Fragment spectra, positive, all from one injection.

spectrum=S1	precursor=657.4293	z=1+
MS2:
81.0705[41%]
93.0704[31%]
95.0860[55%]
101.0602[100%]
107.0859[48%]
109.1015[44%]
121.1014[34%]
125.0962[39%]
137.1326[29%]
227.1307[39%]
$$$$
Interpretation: Fragments with one fitting formula: 137.1326 C10H17+, 121.1014 C9H13+, 109.1015 C8H13+, 107.0859 C8H11+, 101.0602 C5H9O2+, 95.0860 C7H11+, 93.0704 C7H9+, 81.0705 C6H9+. Observed at 311 s.

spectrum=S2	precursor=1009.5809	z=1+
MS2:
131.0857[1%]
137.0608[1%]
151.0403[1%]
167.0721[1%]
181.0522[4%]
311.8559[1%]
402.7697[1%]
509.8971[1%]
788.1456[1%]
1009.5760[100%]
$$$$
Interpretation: Tentative composition C44H90NaO23+. This ion alone may not settle the call. Observed at 179 s.

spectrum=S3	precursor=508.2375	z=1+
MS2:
89.0602[12%] [C4H9O2+]
99.0444[5%] [C5H7O2+]
107.0859[5%] [C8H11+]
125.0963[6%]
133.0861[6%] [C6H13O3+]
155.0703[19%] [C8H11O3+]
173.0809[100%] [C8H13O4+]
174.0866[8%]
217.1067[7%] [C10H17O5+]
345.1541[27%] [C16H25O8+]
$$$$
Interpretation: Likely formula C22H34O12 ([M+NH4]+, ion C22H38NO12+). Estimated probability 0.84. Observed at 225 s.
Possible structures for C22H34O12 [M+NH4]+ (probability): O=C(O)CCCCC(=O)OCCOC(=O)CCCCC(=O)OCCOC(=O)CCCCC(=O)O (in silico) (0.19); bis[2-[2-(4-oxobutanoyloxy)ethoxy]ethyl] hexanedioate, O=CCCC(=O)OCCOCCOC(=O)CCCCC(=O)OCCOCCOC(=O)CCC=O (0.03); something else (0.78)

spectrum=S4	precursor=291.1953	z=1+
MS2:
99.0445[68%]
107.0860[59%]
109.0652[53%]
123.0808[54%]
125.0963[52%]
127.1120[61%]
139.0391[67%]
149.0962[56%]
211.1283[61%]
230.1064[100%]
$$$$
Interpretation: Fragments with one fitting formula: 149.0962 C10H13O+, 139.0391 C7H7O3+, 127.1120 C8H15O+, 109.0652 C7H9O+, 107.0860 C8H11+, 99.0445 C5H7O2+. Observed at 175 s.

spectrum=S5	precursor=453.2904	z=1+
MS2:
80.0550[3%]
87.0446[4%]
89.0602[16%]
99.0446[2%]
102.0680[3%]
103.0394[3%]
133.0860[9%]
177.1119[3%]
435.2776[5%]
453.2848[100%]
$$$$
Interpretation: Fragments with one fitting formula: 133.0860 C6H13O3+, 103.0394 C4H7O3+, 99.0446 C5H7O2+, 89.0602 C4H9O2+, 87.0446 C4H7O2+. Observed at 191 s.

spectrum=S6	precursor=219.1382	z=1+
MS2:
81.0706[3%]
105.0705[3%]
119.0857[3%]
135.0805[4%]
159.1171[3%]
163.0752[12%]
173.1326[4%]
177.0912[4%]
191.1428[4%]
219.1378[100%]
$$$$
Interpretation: The ion is C14H19O2+. Observed at 267 s.

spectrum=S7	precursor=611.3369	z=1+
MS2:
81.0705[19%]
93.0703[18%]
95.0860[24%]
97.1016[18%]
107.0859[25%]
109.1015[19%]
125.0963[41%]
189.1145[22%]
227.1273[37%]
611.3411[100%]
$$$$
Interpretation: Fragments with one fitting formula: 109.1015 C8H13+, 107.0859 C8H11+, 97.1016 C7H13+, 95.0860 C7H11+, 93.0703 C7H9+, 81.0705 C6H9+. Observed at 297 s.

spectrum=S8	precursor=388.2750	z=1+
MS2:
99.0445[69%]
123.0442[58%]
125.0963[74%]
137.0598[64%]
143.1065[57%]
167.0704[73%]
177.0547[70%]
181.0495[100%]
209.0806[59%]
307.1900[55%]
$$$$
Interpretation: Fragments with one fitting formula: 123.0442 C7H7O2+, 99.0445 C5H7O2+. Observed at 203 s.

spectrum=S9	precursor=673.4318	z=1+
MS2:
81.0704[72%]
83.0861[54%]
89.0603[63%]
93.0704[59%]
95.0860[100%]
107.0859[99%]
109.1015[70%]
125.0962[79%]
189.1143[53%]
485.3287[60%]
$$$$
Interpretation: Fragments with one fitting formula: 109.1015 C8H13+, 107.0859 C8H11+, 95.0860 C7H11+, 93.0704 C7H9+, 89.0603 C4H9O2+, 83.0861 C6H11+, 81.0704 C6H9+. Observed at 311 s.

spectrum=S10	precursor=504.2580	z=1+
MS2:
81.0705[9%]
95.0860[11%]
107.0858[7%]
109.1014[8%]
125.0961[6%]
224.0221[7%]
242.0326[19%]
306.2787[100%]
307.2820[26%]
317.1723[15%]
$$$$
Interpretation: Fragments with one fitting formula: 109.1014 C8H13+, 107.0858 C8H11+, 95.0860 C7H11+, 81.0705 C6H9+. Observed at 288 s.

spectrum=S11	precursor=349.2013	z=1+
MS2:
95.0861[44%] [C7H11+]
99.0445[78%] [C5H7O2+]
107.0495[68%] [C7H7O+]
109.0652[52%] [C7H9O+]
115.0755[100%] [C6H11O2+]
123.0806[58%]
125.0962[59%]
293.1719[94%]
333.1736[43%]
335.2249[45%]
$$$$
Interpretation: Likely formula C20H28O5 ([M+H]+, ion C20H29O5+). This scan alone may not settle the call. Estimated probability 0.79. Observed at 175 s.

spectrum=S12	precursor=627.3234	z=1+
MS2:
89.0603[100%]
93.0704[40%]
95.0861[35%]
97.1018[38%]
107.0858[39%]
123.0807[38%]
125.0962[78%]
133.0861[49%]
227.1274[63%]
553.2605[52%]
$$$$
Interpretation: Fragments with one fitting formula: 133.0861 C6H13O3+, 107.0858 C8H11+, 97.1018 C7H13+, 95.0861 C7H11+, 93.0704 C7H9+, 89.0603 C4H9O2+. Observed at 276 s.

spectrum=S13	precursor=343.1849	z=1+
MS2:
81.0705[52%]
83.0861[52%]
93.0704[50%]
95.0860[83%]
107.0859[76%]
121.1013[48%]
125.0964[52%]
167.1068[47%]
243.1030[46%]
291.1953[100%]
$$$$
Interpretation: Fragments with one fitting formula: 121.1013 C9H13+, 107.0859 C8H11+, 95.0860 C7H11+, 93.0704 C7H9+, 83.0861 C6H11+, 81.0705 C6H9+. Observed at 249 s.

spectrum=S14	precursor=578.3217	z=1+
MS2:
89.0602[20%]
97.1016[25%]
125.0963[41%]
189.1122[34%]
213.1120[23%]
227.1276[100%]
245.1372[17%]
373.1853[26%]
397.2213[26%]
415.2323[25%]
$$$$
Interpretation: Fragments with one fitting formula: 97.1016 C7H13+, 89.0602 C4H9O2+. Observed at 267 s.

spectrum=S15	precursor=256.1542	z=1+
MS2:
95.0497[70%] [C6H7O+]
95.0859[94%] [C7H11+]
99.0446[68%] [C5H7O2+]
107.0858[65%] [C8H11+]
111.0808[72%] [C7H11O+]
123.0808[72%]
151.1117[76%] [C10H15O+]
179.1067[84%] [C11H15O2+ loss of C2H7NO2]
221.1172[100%] [C13H17O3+ loss of H2O + NH3]
239.1314[80%]
$$$$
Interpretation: Likely formula C13H18O4 ([M+NH4]+, ion C13H22NO4+). Estimated probability 0.85. Observed at 181 s.

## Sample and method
Organism: Homo sapiens
Instrument: Q Exactive
Preparation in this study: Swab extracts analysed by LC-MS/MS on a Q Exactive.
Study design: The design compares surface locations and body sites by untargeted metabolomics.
Sample metadata: material: skin swab
Title: MS Human habitat Group 3
